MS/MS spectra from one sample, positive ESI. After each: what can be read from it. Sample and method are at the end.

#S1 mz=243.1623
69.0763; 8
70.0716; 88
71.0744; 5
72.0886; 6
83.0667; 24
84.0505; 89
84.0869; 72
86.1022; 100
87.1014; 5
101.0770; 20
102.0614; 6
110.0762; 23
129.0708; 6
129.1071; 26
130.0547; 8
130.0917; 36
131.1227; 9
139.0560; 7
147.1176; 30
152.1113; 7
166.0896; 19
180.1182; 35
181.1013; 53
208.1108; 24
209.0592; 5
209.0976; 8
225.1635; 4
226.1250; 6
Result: Not annotated. RT = 0.7 min

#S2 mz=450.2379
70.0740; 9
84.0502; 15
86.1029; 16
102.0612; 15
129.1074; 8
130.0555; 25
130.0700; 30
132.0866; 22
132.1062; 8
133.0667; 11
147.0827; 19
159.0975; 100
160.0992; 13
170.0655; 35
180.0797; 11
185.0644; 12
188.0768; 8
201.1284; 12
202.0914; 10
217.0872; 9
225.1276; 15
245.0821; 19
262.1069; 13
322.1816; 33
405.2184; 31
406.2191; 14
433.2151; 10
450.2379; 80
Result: Tentative composition C19H33N5NaO6+. A better scan would help confirm this. RT = 1.9 min

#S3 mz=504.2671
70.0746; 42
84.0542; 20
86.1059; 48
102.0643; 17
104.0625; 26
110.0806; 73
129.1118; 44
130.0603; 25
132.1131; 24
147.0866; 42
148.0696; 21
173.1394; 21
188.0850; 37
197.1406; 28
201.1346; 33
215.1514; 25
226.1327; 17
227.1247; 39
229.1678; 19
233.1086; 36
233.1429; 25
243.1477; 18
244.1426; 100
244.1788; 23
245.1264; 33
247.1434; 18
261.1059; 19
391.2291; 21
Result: Small ions: 132.1131 C5H14N3O+, 84.0542 C3H6N3+. RT = 2.9 min

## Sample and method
Species: Staphylococcus aureus
MS platform: maXis
Preparation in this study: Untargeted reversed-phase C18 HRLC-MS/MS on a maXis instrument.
Method: RP-C18 untargeted LC-MS/MS, maXis
Medium: RPMI
Data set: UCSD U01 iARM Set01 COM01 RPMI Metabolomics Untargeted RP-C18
Tags: UCSD U01
Accession: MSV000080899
